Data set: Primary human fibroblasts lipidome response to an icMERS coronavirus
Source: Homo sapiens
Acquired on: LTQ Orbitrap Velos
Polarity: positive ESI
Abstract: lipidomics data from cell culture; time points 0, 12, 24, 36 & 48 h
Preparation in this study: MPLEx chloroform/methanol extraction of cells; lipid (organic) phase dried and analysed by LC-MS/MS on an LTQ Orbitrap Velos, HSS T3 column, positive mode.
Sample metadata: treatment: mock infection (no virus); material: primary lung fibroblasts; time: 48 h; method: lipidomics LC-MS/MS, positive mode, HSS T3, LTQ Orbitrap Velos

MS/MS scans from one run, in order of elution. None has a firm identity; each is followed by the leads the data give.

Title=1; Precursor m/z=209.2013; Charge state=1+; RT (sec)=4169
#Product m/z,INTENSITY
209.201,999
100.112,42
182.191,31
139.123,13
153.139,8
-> Likely formula C13H24N2 ([M+H]+, ion C13H25N2+).
Annotated peaks: 100.112: C6H14N+; 139.123: C8H15N2+; 153.139: C9H17N2+; 182.191: C12H24N+; 209.201: precursor

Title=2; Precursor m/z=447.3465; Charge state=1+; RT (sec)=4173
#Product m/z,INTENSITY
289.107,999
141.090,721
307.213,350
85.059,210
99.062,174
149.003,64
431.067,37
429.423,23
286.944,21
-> Likely formula C28H46O4 ([M+H]+, ion C28H47O4+). Much of the strong signal is not assigned to this ion.

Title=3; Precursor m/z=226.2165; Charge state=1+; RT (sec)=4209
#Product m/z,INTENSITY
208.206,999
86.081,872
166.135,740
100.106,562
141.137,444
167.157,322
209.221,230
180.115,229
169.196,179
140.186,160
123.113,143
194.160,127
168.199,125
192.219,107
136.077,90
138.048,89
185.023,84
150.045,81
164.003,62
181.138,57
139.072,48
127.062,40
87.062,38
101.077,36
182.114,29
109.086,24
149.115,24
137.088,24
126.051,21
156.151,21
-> Composition C14H28NO+; not identified further. Much of the strong signal is not assigned to this ion.

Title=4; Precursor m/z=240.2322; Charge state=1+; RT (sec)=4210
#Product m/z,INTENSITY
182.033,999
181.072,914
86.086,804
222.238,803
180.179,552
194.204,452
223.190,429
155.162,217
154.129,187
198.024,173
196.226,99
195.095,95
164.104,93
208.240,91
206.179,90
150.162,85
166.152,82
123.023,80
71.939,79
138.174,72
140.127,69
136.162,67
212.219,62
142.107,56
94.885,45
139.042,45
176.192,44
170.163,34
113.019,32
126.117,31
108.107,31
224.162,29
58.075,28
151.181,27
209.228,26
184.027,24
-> Ion formula probably C15H30NO+. Much of the strong signal is not assigned to this ion.

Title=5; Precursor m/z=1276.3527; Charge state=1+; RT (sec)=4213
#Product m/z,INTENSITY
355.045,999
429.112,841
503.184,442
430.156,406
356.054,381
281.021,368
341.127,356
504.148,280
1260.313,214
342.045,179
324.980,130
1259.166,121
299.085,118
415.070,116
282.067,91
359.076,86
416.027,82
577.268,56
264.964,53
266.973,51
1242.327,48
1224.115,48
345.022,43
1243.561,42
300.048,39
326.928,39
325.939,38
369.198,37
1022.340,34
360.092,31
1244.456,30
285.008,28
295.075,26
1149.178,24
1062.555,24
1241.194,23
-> Likely siloxane background ion. A better scan would help confirm this.

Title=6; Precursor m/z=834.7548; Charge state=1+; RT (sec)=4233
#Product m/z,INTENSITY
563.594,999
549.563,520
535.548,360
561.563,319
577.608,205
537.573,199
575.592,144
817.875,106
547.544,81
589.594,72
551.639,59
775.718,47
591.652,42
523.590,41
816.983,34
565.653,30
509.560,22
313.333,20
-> Ion formula probably C52H100NO6+.

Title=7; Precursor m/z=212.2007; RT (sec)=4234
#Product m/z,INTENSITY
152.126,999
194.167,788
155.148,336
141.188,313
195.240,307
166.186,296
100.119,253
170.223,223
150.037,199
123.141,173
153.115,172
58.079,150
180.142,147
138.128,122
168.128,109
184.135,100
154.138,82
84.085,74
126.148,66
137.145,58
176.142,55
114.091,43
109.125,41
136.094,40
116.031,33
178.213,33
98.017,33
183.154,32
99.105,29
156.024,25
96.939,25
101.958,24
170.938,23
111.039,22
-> Ion formula probably C13H26NO+. Much of the strong signal is not assigned to this ion.

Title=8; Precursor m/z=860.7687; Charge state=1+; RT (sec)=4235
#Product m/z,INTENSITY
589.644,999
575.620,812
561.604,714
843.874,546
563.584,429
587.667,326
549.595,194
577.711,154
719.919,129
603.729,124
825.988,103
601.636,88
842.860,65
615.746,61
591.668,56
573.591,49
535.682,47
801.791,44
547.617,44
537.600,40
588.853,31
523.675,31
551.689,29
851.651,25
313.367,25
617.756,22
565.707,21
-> Ion formula probably C54H102NO6+.

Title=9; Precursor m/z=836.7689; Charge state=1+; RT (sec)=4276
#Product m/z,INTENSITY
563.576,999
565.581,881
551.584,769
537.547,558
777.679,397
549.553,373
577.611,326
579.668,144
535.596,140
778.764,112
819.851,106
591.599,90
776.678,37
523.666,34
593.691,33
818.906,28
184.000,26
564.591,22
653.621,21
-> Ion formula probably C52H102NO6+.
Annotated peaks: 563.576: C38H75O2+; 778.764: C50H100NO4+

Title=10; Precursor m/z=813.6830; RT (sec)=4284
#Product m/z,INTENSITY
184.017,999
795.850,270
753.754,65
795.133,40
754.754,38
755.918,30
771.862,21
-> Likely the lipid SM 42:2;O2 (C47H93N2O6P, [M+H]+). A better scan would help confirm this.
Annotated peaks: 184.017: C7H7NO3P+

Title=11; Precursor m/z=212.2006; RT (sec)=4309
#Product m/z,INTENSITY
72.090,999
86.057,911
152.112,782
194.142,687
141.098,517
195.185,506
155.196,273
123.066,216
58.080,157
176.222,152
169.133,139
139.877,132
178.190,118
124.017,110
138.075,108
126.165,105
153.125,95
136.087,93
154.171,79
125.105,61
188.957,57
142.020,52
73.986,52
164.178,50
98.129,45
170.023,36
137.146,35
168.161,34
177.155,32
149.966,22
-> Ion formula probably C13H26NO+. Much of the strong signal is not assigned to this ion.

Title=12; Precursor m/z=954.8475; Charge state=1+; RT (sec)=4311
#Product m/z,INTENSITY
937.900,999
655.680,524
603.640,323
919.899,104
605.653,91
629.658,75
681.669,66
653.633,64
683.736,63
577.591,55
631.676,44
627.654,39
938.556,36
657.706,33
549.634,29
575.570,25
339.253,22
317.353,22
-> Ion formula probably C61H112NO6+. Much of the strong signal is not assigned to this ion.

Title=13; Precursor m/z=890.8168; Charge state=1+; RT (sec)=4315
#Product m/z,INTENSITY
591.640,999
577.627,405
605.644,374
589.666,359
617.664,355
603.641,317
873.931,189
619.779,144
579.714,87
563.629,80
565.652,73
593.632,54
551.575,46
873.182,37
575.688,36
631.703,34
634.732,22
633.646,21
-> Composition C56H108NO6+; not identified further. A better scan would help confirm this.

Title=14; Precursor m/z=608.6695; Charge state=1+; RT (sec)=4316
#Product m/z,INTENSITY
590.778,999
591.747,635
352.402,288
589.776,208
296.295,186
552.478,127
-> Ion formula probably C41H86NO+.

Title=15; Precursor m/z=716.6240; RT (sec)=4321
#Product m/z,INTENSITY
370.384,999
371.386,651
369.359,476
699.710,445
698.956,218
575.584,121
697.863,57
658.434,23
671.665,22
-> Composition C49H80NO2+; not identified further. The selected precursor is its M+2 isotope peak.

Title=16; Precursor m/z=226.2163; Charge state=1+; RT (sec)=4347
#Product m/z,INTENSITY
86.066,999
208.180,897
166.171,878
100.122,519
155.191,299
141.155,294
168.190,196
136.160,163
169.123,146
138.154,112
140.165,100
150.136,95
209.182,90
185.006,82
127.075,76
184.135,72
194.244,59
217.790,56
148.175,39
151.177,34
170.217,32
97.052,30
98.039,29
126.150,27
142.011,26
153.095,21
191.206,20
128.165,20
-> Ion formula probably C14H28NO+. Much of the strong signal is not assigned to this ion.
